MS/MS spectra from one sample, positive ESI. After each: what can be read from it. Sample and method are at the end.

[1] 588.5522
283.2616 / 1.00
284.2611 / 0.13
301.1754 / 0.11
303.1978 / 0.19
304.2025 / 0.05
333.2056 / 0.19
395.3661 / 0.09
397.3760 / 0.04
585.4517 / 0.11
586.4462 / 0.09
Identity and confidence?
C35H74NO5+; most likely C35H70O5 as [M+NH4]+. No structure assigned. A better scan would help confirm this. RT = 11.5 min.
Peak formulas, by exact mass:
- 283.2616 C18H35O2+
Chance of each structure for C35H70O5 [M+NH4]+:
- 2-[2-(2-tridecoxyethoxy)ethoxy]ethyl hexadecanoate, CCCCCCCCCCCCCCCC(=O)OCCOCCOCCOCCCCCCCCCCCCC: 0.42
- none of these: 0.58

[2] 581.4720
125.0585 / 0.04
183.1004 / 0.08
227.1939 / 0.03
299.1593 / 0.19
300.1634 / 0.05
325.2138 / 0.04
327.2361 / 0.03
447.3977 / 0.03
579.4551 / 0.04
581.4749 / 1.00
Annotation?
Best ion formula, uncertain: C33H66NaO6+. This ion alone may not settle the call. RT = 11.5 min

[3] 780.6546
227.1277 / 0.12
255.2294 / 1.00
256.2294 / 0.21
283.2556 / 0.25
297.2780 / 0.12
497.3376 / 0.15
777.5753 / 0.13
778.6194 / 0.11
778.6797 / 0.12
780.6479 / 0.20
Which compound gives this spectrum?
No confident formula. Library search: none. RT = 12.0 min

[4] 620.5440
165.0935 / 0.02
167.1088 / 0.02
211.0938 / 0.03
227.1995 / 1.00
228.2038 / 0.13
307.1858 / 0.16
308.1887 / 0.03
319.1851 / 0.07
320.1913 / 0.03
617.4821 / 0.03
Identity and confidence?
Tentatively CCCCCCCCCCCCCOCCOCCOCCOCCOCCOC(=O)CCCCCCCCCCC or a related isomer (C35H70O7, [M+NH4]+). RT = 11.5 min.
Peak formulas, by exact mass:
- 227.1995 C14H27O2+
Chance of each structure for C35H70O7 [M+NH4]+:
- CCCCCCCCCCCCCOCCOCCOCCOCCOCCOC(=O)CCCCCCCCCCC: 0.59
- none of these: 0.41

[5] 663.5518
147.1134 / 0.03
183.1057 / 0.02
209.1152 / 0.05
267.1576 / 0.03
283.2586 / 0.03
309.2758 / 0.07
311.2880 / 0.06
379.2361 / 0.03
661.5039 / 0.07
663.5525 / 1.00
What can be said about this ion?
Best ion formula, uncertain: C41H75O6+. A better scan would help confirm this. RT = 12.0 min

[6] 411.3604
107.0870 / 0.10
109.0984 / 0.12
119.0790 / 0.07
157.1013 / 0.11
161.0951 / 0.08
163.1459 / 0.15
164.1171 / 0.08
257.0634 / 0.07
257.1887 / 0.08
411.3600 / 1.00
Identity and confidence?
Best ion formula, uncertain: C29H47O+. RT = 11.7 min

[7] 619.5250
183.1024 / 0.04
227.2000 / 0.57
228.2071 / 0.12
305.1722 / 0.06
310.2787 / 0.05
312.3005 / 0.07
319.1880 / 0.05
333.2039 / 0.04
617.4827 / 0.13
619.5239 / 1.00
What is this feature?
Best ion formula, uncertain: C39H71O5+. RT = 11.8 min.
Peak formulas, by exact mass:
- 227.2000 C14H27O2+
- 319.1880 C19H27O4+
- 333.2039 C20H29O4+
- 619.5239 C39H71O5+ precursor

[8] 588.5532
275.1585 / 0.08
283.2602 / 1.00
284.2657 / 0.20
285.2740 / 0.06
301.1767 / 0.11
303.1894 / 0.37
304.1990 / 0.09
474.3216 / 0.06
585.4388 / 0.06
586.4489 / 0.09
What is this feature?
Best ion formula, uncertain: C35H74NO5+. A better scan would help confirm this. Much of the strong signal is not assigned to this ion. RT = 11.6 min

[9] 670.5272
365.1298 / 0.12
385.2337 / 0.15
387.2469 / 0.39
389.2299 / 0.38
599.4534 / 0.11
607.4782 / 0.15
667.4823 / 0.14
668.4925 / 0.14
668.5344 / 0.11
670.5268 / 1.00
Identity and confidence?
No confident formula. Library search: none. RT = 11.5 min

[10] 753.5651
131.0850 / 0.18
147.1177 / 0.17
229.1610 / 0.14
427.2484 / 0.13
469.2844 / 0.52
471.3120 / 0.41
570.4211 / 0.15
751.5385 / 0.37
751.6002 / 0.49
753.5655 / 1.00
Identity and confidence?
By mass alone: 131.0850 C10H11+. No confident formula. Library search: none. RT = 11.8 min

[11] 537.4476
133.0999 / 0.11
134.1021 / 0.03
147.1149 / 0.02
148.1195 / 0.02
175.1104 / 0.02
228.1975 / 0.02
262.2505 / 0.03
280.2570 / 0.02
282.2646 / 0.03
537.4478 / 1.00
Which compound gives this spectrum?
Best ion formula, uncertain: C31H62NaO5+. This ion alone may not settle the call. RT = 11.9 min

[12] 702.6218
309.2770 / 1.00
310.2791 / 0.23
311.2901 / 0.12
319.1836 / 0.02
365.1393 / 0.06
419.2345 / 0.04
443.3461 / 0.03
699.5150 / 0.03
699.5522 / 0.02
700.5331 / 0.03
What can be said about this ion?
Best ion formula, uncertain: C41H84NO7+. RT = 11.5 min.
Peak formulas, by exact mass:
- 309.2770 C20H37O2+

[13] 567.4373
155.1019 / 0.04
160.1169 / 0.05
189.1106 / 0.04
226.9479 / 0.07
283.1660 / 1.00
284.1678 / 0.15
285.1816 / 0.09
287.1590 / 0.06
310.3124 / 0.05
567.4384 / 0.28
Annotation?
Best ion formula, uncertain: C37H59O4+. A better scan would help confirm this. Much of the strong signal is not assigned to this ion. RT = 11.7 min

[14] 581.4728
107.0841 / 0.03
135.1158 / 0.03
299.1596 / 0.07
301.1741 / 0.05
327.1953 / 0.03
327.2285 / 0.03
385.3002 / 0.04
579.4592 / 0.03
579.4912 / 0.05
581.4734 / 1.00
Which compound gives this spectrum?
Best ion formula, uncertain: C33H66NaO6+. This ion alone may not settle the call. RT = 11.5 min

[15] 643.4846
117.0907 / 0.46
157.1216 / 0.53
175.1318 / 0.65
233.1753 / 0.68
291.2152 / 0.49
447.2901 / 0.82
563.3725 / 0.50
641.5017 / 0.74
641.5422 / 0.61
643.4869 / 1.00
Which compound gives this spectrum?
By mass alone: 117.0907 C6H13O2+. No confident formula. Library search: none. RT = 11.8 min

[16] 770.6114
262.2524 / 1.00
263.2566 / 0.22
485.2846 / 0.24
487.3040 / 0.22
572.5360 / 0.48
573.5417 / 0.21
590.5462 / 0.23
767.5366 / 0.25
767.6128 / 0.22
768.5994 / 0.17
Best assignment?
C44H84NO9+; most likely C44H83NO9 as [M+H]+. No structure assigned. RT = 11.9 min

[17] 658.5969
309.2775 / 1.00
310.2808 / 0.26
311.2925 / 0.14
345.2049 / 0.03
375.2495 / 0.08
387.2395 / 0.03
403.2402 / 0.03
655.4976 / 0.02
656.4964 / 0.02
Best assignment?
Best ion formula, uncertain: C39H80NO6+. RT = 11.7 min.
Peak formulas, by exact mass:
- 309.2775 C20H37O2+
- 311.2925 C20H39O2+
Chance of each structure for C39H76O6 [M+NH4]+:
- CCCCCCCCC=CCCCCCCCC(=O)OCCOCCOCCOCCOCCCCCCCCCCCCC (in silico): 0.15
- none of these: 0.85

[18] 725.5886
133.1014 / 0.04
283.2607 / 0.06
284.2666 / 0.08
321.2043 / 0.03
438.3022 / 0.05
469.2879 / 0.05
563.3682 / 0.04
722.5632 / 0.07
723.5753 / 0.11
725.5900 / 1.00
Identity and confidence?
Best ion formula, uncertain: C41H82NaO8+. This ion alone may not settle the call. RT = 11.5 min

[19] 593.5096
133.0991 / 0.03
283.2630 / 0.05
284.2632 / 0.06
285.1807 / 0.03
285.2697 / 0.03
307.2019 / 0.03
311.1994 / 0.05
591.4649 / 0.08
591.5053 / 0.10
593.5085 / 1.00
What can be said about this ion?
Best ion formula, uncertain: C35H70NaO5+. This ion alone may not settle the call. RT = 11.7 min

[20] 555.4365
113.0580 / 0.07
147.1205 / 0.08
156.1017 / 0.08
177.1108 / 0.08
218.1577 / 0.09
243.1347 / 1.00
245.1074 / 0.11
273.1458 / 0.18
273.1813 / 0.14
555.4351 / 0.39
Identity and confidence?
Best ion formula, uncertain: C31H59N2O6+. A better scan would help confirm this. RT = 11.6 min

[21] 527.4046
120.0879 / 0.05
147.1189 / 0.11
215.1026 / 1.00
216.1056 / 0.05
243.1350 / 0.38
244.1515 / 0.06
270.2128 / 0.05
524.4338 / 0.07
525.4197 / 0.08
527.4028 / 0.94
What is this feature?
Best ion formula, uncertain: C29H55N2O6+. A better scan would help confirm this. RT = 11.5 min.
Peak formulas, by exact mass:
- 215.1026 C9H15N2O4+
- 527.4028 C29H55N2O6+ precursor

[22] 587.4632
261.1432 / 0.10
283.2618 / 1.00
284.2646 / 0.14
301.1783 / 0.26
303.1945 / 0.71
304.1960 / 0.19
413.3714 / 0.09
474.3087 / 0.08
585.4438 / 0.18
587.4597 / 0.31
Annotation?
Composition C37H63O5+; not identified further. A better scan would help confirm this. RT = 11.6 min.
Peak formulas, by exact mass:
- 283.2618 C18H35O2+
- 301.1783 C19H25O3+
- 303.1945 C19H27O3+
- 587.4597 C37H63O5+ precursor

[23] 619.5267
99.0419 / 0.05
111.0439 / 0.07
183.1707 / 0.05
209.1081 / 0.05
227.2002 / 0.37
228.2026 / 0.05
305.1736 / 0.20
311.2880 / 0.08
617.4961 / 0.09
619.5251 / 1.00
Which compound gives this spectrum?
Best ion formula, uncertain: C39H71O5+. RT = 11.8 min.
Peak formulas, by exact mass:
- 111.0439 C6H7O2+
- 227.2002 C14H27O2+
- 305.1736 C18H25O4+
- 619.5251 C39H71O5+ precursor

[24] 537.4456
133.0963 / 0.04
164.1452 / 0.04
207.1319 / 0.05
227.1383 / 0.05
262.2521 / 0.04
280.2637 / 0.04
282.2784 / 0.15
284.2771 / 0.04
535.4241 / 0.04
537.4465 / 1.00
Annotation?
Best ion formula, uncertain: C31H62NaO5+. This ion alone may not settle the call. RT = 11.6 min

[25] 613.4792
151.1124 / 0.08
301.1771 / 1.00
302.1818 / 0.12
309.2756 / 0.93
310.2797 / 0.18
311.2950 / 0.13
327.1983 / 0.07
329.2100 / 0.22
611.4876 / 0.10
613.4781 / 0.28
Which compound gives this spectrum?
Best ion formula, uncertain: C39H65O5+. A better scan would help confirm this. RT = 12.0 min

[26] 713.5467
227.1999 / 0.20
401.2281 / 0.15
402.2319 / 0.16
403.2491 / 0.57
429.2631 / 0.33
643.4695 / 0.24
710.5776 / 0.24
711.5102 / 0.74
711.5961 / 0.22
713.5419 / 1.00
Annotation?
No confident formula. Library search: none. RT = 11.6 min

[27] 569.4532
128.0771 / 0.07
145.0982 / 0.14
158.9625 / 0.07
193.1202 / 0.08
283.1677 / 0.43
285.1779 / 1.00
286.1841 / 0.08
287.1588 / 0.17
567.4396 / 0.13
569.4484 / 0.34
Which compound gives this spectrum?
Best ion formula, uncertain: C37H61O4+. Much of the strong signal is not assigned to this ion. RT = 11.7 min

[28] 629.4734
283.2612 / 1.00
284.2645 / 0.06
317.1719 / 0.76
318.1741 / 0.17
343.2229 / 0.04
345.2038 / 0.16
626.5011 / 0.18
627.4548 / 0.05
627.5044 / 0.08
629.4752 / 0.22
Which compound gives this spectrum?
Best ion formula, uncertain: C39H65O6+. A better scan would help confirm this. RT = 11.7 min.
Peak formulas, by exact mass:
- 283.2612 C18H35O2+
- 345.2038 C21H29O4+
- 629.4752 C39H65O6+ precursor

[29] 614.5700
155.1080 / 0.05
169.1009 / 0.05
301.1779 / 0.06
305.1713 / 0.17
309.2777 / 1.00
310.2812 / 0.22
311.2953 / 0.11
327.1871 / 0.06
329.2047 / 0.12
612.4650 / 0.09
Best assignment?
Best ion formula, uncertain: C37H76NO5+. RT = 11.8 min.
Peak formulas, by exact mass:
- 169.1009 C13H13+
- 309.2777 C20H37O2+

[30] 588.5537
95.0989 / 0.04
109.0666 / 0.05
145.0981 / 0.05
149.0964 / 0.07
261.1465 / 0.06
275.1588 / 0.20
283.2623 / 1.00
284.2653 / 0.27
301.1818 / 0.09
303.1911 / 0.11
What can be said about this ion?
C35H74NO5+; most likely C35H70O5 as [M+NH4]+. No structure assigned. RT = 11.8 min.
Peak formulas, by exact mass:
- 149.0964 C10H13O+
- 283.2623 C18H35O2+
Chance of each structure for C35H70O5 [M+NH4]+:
- 2-[2-(2-tridecoxyethoxy)ethoxy]ethyl hexadecanoate, CCCCCCCCCCCCCCCC(=O)OCCOCCOCCOCCCCCCCCCCCCC: 0.52
- none of these: 0.48

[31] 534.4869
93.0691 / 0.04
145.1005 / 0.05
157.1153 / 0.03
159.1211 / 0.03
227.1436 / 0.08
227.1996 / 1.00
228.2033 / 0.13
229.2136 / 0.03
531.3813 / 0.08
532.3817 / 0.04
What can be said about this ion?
Tentative formulas, best first: C34H64NO3+ (47% of fragment height). The first would be C34H63NO3 as [M+H]+. Under C34H64NO3+: assigned ions: 227.1996 C14H27O2+, 227.1436 C16H19O+, 145.1005 C11H13+. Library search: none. RT = 11.8 min

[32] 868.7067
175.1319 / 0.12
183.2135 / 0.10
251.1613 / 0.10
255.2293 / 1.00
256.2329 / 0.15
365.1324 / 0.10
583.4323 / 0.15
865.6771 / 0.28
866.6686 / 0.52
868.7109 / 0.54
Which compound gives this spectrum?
No confident formula. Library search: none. RT = 11.9 min

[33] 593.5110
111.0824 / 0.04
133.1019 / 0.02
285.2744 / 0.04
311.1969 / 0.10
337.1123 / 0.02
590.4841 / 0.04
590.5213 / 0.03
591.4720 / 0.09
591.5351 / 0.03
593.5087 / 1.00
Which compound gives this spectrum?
Best ion formula, uncertain: C35H70NaO5+. This ion alone may not settle the call. RT = 11.7 min

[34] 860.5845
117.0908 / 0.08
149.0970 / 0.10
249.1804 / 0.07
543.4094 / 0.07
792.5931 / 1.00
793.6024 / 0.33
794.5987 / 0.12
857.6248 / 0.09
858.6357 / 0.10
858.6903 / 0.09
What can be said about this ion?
By mass alone: 117.0908 C6H13O2+. No confident formula. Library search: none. RT = 11.9 min

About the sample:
Species: Homo sapiens
Instrument: maXis
Study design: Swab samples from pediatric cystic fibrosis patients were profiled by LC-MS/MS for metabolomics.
Clinical group: pediatric cystic fibrosis
Method: maXis LC-MS/MS
Project: Pediatric CF samples
